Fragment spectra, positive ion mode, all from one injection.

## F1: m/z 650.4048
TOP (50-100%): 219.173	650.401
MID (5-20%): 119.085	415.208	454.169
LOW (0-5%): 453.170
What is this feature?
Small ions: 119.085 C9H11+. Ranked ion formulas (unconfirmed): C39H56NO7+ (score 0.16, explains 80%). Retention time: 0.7 min.

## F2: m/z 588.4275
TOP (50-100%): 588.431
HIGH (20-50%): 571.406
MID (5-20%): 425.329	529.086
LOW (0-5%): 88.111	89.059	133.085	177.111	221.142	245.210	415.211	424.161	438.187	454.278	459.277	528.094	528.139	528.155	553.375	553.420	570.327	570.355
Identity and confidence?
Small ions: 89.059 C4H9O2+, 88.111 C5H14N+. Retention time: 0.8 min.

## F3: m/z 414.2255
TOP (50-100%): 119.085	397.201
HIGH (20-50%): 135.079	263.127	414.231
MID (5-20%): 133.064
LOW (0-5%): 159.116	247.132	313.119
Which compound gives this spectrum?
C24H32NO5+; most likely C24H28O5 as [M+NH4]+. No structure assigned. Retention time: 0.9 min.
Peak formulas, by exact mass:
  m/z 414.231 C24H32NO5+ precursor
  m/z 397.201 C24H29O5+ (NH3 lost)
  m/z 263.127 C15H19O4+
  m/z 247.132 C15H19O3+
  m/z 159.116 C12H15+
  m/z 135.079 C9H11O+
  m/z 133.064 C9H9O+
  m/z 119.085 C9H11+

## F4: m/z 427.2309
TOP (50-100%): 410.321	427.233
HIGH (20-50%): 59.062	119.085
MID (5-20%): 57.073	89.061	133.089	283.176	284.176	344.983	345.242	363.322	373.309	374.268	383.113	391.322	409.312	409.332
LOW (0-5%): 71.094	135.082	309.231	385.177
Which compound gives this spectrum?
Small ions: 119.085 C9H11+, 89.061 C4H9O2+. Retention time: 0.9 min.

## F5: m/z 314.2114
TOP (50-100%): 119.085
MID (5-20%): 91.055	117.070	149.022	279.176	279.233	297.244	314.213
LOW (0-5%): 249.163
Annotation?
C20H28NO2+; most likely C20H24O2 as [M+NH4]+. No structure assigned. Retention time: 1.3 min.
Peak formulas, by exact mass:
  m/z 314.213 C20H28NO2+ precursor
  m/z 279.176 C20H23O+ (H2O + NH3 lost)
  m/z 249.163 C19H21+ (CH7NO2 lost)
  m/z 119.085 C9H11+
  m/z 117.070 C9H9+
  m/z 91.055 C7H7+

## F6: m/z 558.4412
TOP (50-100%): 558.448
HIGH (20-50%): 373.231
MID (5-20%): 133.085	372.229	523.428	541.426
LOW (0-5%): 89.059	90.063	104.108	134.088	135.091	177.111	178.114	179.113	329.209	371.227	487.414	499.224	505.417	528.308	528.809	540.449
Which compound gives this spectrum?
Small ions: 135.091 C8H11N2+, 104.108 C5H14NO+, 89.059 C4H9O2+. Retention time: 1.6 min.

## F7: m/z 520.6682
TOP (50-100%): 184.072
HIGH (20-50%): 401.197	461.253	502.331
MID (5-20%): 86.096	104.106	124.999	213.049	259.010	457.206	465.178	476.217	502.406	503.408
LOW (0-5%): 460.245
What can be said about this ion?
Small ions: 104.106 C5H14NO+, 86.096 C5H12N+. Retention time: 1.9 min.

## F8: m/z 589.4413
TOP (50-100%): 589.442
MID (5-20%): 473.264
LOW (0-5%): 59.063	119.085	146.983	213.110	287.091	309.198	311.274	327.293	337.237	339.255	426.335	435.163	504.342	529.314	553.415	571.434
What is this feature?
Neutral losses: 2 H2O to 553.415. Small ions: 119.085 C9H11+. Retention time: 1.9 min.

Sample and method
Preparation in this study: Serum lipid extraction.
Method: LC-QTOF positive mode
Run type: pooled QC
Study: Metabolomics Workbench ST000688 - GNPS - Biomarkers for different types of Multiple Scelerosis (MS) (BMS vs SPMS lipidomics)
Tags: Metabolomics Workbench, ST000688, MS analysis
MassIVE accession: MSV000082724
